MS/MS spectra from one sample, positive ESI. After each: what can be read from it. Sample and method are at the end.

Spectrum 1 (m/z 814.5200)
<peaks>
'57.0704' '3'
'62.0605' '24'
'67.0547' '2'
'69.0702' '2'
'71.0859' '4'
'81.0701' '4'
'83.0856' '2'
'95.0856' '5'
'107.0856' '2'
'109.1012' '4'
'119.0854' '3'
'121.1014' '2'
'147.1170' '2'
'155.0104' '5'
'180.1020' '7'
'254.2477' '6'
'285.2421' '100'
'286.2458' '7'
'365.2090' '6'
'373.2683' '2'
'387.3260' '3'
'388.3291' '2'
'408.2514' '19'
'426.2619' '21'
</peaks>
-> By mass alone: 95.0856 C7H11+, 62.0605 C2H8NO+. Formula: undetermined. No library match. Observed at 4.8 min.

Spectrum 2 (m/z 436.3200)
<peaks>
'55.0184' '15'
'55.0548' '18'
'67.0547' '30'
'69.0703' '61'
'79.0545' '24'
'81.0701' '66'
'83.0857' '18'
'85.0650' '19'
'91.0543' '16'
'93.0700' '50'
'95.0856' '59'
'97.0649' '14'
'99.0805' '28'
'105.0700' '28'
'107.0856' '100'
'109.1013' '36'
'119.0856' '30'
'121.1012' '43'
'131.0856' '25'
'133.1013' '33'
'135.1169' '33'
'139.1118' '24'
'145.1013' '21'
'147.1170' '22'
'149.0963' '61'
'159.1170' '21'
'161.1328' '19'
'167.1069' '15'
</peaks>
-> Candidate ion formulas, none certain: C29H42NO2+ (100% of fragment height). Assuming C29H42NO2+: fragment formulas: 167.1069 C10H15O2+, 161.1328 C12H17+, 159.1170 C12H15+, 149.0963 C10H13O+, 147.1170 C11H15+, 145.1013 C11H13+, 139.1118 C9H15O+, 131.0856 C10H11+, 119.0856 C9H11+, 109.1013 C8H13+, 107.0856 C8H11+, 105.0700 C8H9+, 99.0805 C6H11O+, 97.0649 C6H9O+, 95.0856 C7H11+, 93.0700 C7H9+, 91.0543 C7H7+, 85.0650 C5H9O+, 83.0857 C6H11+, 81.0701 C6H9+, 79.0545 C6H7+, 69.0703 C5H9+, 67.0547 C5H7+, 55.0548 C4H7+, 55.0184 C3H3O+. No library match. Observed at 4.9 min.

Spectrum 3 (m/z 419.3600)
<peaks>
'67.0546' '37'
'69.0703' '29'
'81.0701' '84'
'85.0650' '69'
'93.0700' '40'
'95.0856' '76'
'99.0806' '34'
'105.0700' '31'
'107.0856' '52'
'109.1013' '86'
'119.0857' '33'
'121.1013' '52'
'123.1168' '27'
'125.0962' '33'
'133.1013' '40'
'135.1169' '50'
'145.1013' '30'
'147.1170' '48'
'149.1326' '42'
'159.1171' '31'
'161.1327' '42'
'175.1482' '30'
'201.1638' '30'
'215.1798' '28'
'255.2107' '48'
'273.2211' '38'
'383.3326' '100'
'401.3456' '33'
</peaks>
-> By mass alone: 161.1327 C12H17+, 159.1171 C12H15+, 149.1326 C11H17+, 147.1170 C11H15+, 145.1013 C11H13+, 123.1168 C9H15+, 119.0857 C9H11+, 109.1013 C8H13+, 107.0856 C8H11+, 105.0700 C8H9+, 95.0856 C7H11+, 93.0700 C7H9+, 81.0701 C6H9+, 69.0703 C5H9+, 67.0546 C5H7+. Formula: undetermined. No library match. Observed at 4.9 min.

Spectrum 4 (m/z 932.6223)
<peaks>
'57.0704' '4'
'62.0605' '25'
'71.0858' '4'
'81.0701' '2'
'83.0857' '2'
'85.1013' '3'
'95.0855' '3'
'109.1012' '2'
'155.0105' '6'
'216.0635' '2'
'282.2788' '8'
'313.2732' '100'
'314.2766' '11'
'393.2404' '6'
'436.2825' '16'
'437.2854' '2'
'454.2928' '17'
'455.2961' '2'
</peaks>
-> Tentative composition C49H91NO13P+. This spectrum alone may not be enough to confirm it. Estimated probability 0.53. Observed at 5.1 min.
Peak formulas, by exact mass: 155.0105 C3H8O5P+ | 282.2788 C18H36NO+ | 313.2732 C19H37O3+

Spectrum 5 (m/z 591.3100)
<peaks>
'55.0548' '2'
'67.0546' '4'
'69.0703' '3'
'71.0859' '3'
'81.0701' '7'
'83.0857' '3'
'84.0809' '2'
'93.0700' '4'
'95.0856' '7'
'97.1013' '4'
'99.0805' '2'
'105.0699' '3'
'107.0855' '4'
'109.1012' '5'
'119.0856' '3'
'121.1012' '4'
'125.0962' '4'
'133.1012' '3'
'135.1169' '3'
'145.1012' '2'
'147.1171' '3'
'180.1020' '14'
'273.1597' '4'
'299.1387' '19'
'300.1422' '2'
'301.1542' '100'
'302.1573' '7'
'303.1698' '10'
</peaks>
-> By mass alone: 95.0856 C7H11+, 81.0701 C6H9+. Formula: undetermined. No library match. Observed at 5.2 min.

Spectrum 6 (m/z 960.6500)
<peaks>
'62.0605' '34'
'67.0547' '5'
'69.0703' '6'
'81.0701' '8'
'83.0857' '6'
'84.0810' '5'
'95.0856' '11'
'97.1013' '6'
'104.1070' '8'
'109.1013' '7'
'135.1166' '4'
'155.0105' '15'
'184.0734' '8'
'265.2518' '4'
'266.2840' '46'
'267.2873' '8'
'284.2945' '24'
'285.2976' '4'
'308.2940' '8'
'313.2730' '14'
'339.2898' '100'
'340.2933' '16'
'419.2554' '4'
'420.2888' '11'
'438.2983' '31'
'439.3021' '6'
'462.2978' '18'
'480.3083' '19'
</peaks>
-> By mass alone: 109.1013 C8H13+, 104.1070 C5H14NO+, 97.1013 C7H13+, 95.0856 C7H11+, 84.0810 C5H10N+, 83.0857 C6H11+, 81.0701 C6H9+, 69.0703 C5H9+, 67.0547 C5H7+, 62.0605 C2H8NO+. Formula: undetermined. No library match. Observed at 5.2 min.

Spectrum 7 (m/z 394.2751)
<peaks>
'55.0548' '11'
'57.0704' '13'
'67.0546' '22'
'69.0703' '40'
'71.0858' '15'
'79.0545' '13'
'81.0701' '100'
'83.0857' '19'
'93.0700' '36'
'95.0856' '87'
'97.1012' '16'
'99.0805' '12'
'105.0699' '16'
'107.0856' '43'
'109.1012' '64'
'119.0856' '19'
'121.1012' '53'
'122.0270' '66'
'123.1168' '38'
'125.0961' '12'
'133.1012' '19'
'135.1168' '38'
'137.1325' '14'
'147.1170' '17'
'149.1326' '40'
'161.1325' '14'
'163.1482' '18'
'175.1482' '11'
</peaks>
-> Tentatively S-geranylgeranyl-cysteine, CC(C)=CCCC(C)=CCCC(C)=CCCC(C)=CCSCC(N)C(=O)O (C23H39NO2S, [M+H]+). Estimated probability 0.57. Observed at 5.2 min.
Peak formulas, by exact mass: 55.0548 C4H7+ | 57.0704 C4H9+ | 67.0546 C5H7+ | 69.0703 C5H9+ | 71.0858 C5H11+ | 79.0545 C6H7+ | 81.0701 C6H9+ | 83.0857 C6H11+ | 93.0700 C7H9+ | 95.0856 C7H11+ | 97.1012 C7H13+ | 99.0805 C6H11O+ | 105.0699 C8H9+ | 107.0856 C8H11+ | 109.1012 C8H13+ | 119.0856 C9H11+ | 122.0270 C3H8NO2S+ | 123.1168 C9H15+ | 125.0961 C8H13O+ | 137.1325 C10H17+ | 147.1170 C11H15+ | 149.1326 C11H17+ | 161.1325 C12H17+ | 163.1482 C12H19+ | 175.1482 C13H19+
Possible structures for C23H39NO2S [M+H]+ (probability): S-geranylgeranyl-cysteine, CC(C)=CCCC(C)=CCCC(C)=CCCC(C)=CCSCC(N)C(=O)O (0.57) | CC(C)=CCCC(C)=CCC(C=C(C)CCC=C(C)C)SCC(N)C(=O)O (0.06) | CC(C)=CCCC(C)=CCCC(C)=CCCC(C)=CCNC(CS)C(=O)O (0.05) | CC(C)=CCCC(C)=CCCC(C)=CCCC(C)=CCOC(=O)C(N)CS (0.03) | other (0.29)

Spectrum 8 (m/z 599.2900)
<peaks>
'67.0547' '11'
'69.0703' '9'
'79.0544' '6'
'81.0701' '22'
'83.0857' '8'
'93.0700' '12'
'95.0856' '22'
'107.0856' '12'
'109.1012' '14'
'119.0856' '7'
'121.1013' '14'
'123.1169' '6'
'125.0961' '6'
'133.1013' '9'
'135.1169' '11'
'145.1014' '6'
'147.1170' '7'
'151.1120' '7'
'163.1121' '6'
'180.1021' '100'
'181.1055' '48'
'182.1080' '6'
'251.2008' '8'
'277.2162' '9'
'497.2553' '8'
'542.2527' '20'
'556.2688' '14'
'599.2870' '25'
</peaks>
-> By mass alone: 147.1170 C11H15+, 145.1014 C11H13+, 123.1169 C9H15+, 119.0856 C9H11+, 109.1012 C8H13+, 107.0856 C8H11+, 95.0856 C7H11+, 93.0700 C7H9+, 83.0857 C6H11+, 81.0701 C6H9+, 79.0544 C6H7+, 69.0703 C5H9+, 67.0547 C5H7+. Formula: undetermined. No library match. Observed at 5.3 min.

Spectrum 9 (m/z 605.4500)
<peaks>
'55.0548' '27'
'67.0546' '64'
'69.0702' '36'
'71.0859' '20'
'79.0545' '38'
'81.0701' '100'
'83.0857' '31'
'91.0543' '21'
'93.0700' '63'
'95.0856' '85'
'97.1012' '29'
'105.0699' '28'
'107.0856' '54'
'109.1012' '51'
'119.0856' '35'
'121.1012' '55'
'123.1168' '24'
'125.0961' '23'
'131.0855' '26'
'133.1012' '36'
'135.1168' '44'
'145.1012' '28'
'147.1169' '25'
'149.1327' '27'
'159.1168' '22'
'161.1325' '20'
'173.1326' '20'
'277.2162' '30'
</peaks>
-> By mass alone: 173.1326 C13H17+, 161.1325 C12H17+, 159.1168 C12H15+, 149.1327 C11H17+, 147.1169 C11H15+, 145.1012 C11H13+, 131.0855 C10H11+, 123.1168 C9H15+, 119.0856 C9H11+, 109.1012 C8H13+, 107.0856 C8H11+, 105.0699 C8H9+, 97.1012 C7H13+, 95.0856 C7H11+, 93.0700 C7H9+, 91.0543 C7H7+, 83.0857 C6H11+, 81.0701 C6H9+, 79.0545 C6H7+, 71.0859 C5H11+, 69.0702 C5H9+, 67.0546 C5H7+, 55.0548 C4H7+. Often a marker: 91.0543 (benzyl or tropylium); isomers are possible. Candidate ion formulas, none certain: C35H61N2O6+ (100% of fragment height). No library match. Observed at 5.5 min.

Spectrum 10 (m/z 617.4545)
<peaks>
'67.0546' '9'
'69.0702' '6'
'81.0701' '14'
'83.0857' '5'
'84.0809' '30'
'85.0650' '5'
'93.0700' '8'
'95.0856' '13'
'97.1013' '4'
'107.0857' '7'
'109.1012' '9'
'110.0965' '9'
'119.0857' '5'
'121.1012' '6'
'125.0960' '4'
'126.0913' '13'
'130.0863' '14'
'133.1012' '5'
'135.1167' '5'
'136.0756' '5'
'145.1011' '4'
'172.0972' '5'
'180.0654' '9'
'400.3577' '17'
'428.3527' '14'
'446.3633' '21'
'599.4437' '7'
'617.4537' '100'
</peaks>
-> Neutral losses: H2O to 599.4437. Candidate ion formulas, none certain: C36H61N2O6+ (100% of fragment height). Top candidate: [M+H]+ of C36H60N2O6. Assuming C36H61N2O6+: peaks explained: 599.4437 C36H59N2O5+, 446.3633 C28H48NO3+, 428.3527 C28H46NO2+, 400.3577 C27H46NO+, 180.0654 C9H10NO3+, 172.0972 C8H14NO3+, 145.1011 C11H13+, 136.0756 C8H10NO+, 130.0863 C6H12NO2+, 126.0913 C7H12NO+, 125.0960 C8H13O+, 119.0857 C9H11+, 110.0965 C7H12N+, 109.1012 C8H13+, 107.0857 C8H11+, 97.1013 C7H13+, 95.0856 C7H11+, 93.0700 C7H9+, 85.0650 C5H9O+, 84.0809 C5H10N+, 83.0857 C6H11+, 81.0701 C6H9+, 69.0702 C5H9+, 67.0546 C5H7+. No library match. Observed at 5.6 min.

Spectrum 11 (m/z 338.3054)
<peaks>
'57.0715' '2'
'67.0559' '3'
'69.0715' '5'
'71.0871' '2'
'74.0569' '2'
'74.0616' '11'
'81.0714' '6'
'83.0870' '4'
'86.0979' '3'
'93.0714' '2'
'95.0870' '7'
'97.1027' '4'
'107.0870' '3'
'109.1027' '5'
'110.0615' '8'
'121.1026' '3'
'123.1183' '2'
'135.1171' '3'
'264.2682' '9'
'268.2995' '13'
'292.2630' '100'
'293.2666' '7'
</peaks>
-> Tentative composition C21H40NO2+. This ion alone may not settle the call. Estimated probability 0.66. Observed at 5.7 min.
Peak formulas, by exact mass: 264.2682 C18H34N+ (C3H6O2 lost) | 268.2995 C18H38N+ (C3H2O2 lost) | 292.2630 C19H34NO+ (C2H6O lost)

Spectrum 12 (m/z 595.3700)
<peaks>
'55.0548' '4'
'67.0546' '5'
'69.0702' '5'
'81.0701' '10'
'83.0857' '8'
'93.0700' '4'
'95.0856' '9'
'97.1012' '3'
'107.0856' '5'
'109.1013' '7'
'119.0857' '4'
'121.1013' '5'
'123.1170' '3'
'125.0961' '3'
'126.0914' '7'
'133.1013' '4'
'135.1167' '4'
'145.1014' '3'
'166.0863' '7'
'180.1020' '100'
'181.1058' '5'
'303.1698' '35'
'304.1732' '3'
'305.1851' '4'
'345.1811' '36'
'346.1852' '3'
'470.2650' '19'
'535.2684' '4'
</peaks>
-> Tentative composition C35H51N2O6+. This spectrum alone may not be enough to confirm it. Estimated probability 0.54. Observed at 5.7 min.
Peak formulas, by exact mass: 55.0548 C4H7+ | 67.0546 C5H7+ | 69.0702 C5H9+ | 81.0701 C6H9+ | 83.0857 C6H11+ | 93.0700 C7H9+ | 95.0856 C7H11+ | 107.0856 C8H11+ | 109.1013 C8H13+ | 126.0914 C7H12NO+ | 166.0863 C9H12NO2+ | 180.1020 C10H14NO2+ | 303.1698 C17H23N2O3+ | 345.1811 C19H25N2O4+ | 470.2650 C28H38O6+•
Possible structures for C35H50N2O6 [M+H]+ (probability): Trp-CA, CC(CCC(=O)NC(Cc1c[nH]c2ccccc12)C(=O)O)C1CCC2C3C(O)CC4CC(O)CCC4(C)C3CC(O)C12C (0.25) | other (0.75)

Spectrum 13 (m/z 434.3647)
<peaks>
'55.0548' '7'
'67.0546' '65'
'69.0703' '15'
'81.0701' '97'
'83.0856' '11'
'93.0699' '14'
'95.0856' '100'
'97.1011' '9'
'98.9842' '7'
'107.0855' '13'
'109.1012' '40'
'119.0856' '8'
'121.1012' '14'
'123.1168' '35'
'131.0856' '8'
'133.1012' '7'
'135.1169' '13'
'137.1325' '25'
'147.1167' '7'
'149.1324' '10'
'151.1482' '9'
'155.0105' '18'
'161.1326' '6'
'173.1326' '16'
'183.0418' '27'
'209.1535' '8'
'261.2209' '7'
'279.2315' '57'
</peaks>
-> By mass alone: 173.1326 C13H17+, 161.1326 C12H17+, 151.1482 C11H19+, 149.1324 C11H17+, 147.1167 C11H15+, 137.1325 C10H17+, 131.0856 C10H11+, 123.1168 C9H15+, 119.0856 C9H11+, 109.1012 C8H13+, 107.0855 C8H11+, 97.1011 C7H13+, 95.0856 C7H11+, 93.0699 C7H9+, 83.0856 C6H11+, 81.0701 C6H9+, 69.0703 C5H9+, 67.0546 C5H7+, 55.0548 C4H7+. Candidate ion formulas, none certain: C27H48NO3+ (91% of fragment height). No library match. Observed at 5.7 min.

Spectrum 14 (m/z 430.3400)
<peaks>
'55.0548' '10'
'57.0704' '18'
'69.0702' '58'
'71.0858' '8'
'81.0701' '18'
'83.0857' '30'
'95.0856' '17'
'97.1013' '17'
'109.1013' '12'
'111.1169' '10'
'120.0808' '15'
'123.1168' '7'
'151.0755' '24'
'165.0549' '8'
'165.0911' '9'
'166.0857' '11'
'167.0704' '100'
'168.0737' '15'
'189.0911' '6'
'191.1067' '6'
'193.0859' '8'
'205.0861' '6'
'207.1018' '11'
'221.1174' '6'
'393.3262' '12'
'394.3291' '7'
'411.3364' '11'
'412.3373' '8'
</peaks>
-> By mass alone: 123.1168 C9H15+, 120.0808 C8H10N+, 111.1169 C8H15+, 109.1013 C8H13+, 97.1013 C7H13+, 95.0856 C7H11+, 83.0857 C6H11+, 81.0701 C6H9+, 71.0858 C5H11+, 69.0702 C5H9+, 57.0704 C4H9+, 55.0548 C4H7+. Often a marker: 120.0808 (phenylalanine immonium); isomers are possible. Formula: undetermined. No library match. Observed at 5.8 min.

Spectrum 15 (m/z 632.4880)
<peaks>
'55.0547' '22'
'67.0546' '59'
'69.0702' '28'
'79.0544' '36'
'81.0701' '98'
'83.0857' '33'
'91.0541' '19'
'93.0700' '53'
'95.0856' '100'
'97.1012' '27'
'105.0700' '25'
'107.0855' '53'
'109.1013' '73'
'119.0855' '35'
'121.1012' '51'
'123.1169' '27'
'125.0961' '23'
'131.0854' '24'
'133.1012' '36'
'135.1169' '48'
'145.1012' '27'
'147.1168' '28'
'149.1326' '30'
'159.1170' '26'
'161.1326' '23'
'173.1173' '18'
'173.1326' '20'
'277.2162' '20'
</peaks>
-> Tentative composition C36H67NNaO6+. This ion alone may not settle the call. Estimated probability 0.65. Observed at 5.8 min.
Peak formulas, by exact mass: 55.0547 C4H7+ | 67.0546 C5H7+ | 69.0702 C5H9+ | 79.0544 C6H7+ | 81.0701 C6H9+ | 83.0857 C6H11+ | 91.0541 C7H7+ | 93.0700 C7H9+ | 95.0856 C7H11+ | 97.1012 C7H13+ | 105.0700 C8H9+ | 107.0855 C8H11+ | 109.1013 C8H13+ | 119.0855 C9H11+ | 123.1169 C9H15+ | 125.0961 C8H13O+ | 131.0854 C10H11+ | 145.1012 C11H13+ | 147.1168 C11H15+ | 149.1326 C11H17+ | 159.1170 C12H15+ | 161.1326 C12H17+ | 173.1173 C9H17O3+ | 173.1326 C13H17+ | 277.2162 C18H29O2+

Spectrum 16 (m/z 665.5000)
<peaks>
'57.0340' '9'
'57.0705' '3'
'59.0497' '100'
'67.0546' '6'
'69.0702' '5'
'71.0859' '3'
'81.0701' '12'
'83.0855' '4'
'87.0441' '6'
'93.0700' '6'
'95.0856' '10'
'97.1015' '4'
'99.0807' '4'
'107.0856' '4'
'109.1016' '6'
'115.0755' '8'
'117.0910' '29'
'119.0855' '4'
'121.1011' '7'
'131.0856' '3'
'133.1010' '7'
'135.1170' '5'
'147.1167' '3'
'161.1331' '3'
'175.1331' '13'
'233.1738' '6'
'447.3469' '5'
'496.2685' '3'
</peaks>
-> Ion C37H70NaO8+, likely [M+Na]+ of C37H70O8; structure open. This ion alone may not settle the call. Estimated probability 0.79. Observed at 5.9 min.
Peak formulas, by exact mass: 57.0340 C3H5O+ | 59.0497 C3H7O+ | 67.0546 C5H7+ | 69.0702 C5H9+ | 81.0701 C6H9+ | 87.0441 C4H7O2+ | 93.0700 C7H9+ | 95.0856 C7H11+ | 109.1016 C8H13+ | 115.0755 C6H11O2+ | 117.0910 C6H13O2+ | 119.0855 C9H11+ | 175.1331 C9H19O3+ | 233.1738 C12H25O4+ | 447.3469 C26H48NaO4+

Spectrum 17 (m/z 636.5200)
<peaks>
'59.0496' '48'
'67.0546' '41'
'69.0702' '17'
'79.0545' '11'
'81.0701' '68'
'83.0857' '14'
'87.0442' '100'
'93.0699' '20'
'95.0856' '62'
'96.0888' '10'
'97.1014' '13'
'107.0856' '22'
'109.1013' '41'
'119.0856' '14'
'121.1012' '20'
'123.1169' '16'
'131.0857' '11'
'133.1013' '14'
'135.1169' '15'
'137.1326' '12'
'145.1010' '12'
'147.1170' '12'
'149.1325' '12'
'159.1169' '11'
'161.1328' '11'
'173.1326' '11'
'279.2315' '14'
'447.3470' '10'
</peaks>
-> Tentative composition C38H70NO6+. Observed at 5.9 min.
Peak formulas, by exact mass: 59.0496 C3H7O+ | 67.0546 C5H7+ | 69.0702 C5H9+ | 79.0545 C6H7+ | 81.0701 C6H9+ | 83.0857 C6H11+ | 87.0442 C4H7O2+ | 93.0699 C7H9+ | 95.0856 C7H11+ | 97.1014 C7H13+ | 107.0856 C8H11+ | 109.1013 C8H13+ | 119.0856 C9H11+ | 123.1169 C9H15+ | 131.0857 C10H11+ | 137.1326 C10H17+ | 145.1010 C11H13+ | 147.1170 C11H15+ | 149.1325 C11H17+ | 159.1169 C12H15+ | 161.1328 C12H17+ | 173.1326 C13H17+ | 279.2315 C18H31O2+ | 447.3470 C28H47O4+ (C10H23NO2 lost)

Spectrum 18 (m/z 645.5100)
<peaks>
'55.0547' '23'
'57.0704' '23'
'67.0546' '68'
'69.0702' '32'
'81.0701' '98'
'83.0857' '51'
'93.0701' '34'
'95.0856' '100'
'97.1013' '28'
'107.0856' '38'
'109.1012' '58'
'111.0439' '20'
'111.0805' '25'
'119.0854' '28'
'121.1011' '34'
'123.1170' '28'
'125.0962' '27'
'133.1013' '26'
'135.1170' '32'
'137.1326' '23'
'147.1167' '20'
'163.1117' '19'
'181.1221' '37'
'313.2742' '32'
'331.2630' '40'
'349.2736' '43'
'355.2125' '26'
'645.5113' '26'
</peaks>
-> Tentative composition C40H69O6+. Estimated probability 0.55. Observed at 5.9 min.
Peak formulas, by exact mass: 55.0547 C4H7+ | 57.0704 C4H9+ | 67.0546 C5H7+ | 69.0702 C5H9+ | 81.0701 C6H9+ | 83.0857 C6H11+ | 93.0701 C7H9+ | 95.0856 C7H11+ | 97.1013 C7H13+ | 107.0856 C8H11+ | 109.1012 C8H13+ | 111.0439 C6H7O2+ | 111.0805 C7H11O+ | 119.0854 C9H11+ | 123.1170 C9H15+ | 125.0962 C8H13O+ | 137.1326 C10H17+ | 147.1167 C11H15+ | 163.1117 C11H15O+ | 181.1221 C11H17O2+ | 313.2742 C19H37O3+ | 331.2630 C22H35O2+ | 349.2736 C22H37O3+ | 355.2125 C19H31O6+ | 645.5113 C40H69O6+ precursor

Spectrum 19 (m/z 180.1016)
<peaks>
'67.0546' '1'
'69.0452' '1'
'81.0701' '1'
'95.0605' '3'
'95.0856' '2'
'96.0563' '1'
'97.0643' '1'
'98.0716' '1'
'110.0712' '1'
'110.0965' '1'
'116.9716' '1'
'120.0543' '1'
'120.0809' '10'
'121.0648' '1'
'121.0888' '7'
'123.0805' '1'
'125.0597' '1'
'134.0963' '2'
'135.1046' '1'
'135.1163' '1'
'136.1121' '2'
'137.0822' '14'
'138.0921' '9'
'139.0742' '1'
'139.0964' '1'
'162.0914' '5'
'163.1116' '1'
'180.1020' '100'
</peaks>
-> Ion C10H14NO2+, likely [M+H]+ of C10H13NO2; structure open. Estimated probability 0.84. Observed at 6.0 min.
Peak formulas, by exact mass: 67.0546 C5H7+ (C5H7NO2 lost) | 81.0701 C6H9+ (C4H5NO2 lost) | 95.0856 C7H11+ (C3H3NO2 lost) | 110.0965 C7H12N+ (C3H2O2 lost) | 120.0809 C8H10N+ (C2H4O2 lost) | 121.0648 C8H9O+ (C2H5NO lost) | 123.0805 C8H11O+ (C2H3NO lost) | 125.0597 C7H9O2+ (C3H5N lost) | 134.0963 C9H12N+ (CH2O2 lost) | 136.1121 C9H14N+ (CO2 lost) | 138.0921 C8H12NO+ (C2H2O lost) | 162.0914 C10H12NO+ (H2O lost) | 180.1020 C10H14NO2+ precursor

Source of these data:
Source: Homo sapiens
Acquired on: Q Exactive
Material: feces
Clinical group: healthy
Method: C18 positive ESI, Q Exactive
Extract: ethanol-water (9:1)
Study: Amerindians UrbanizationGradient
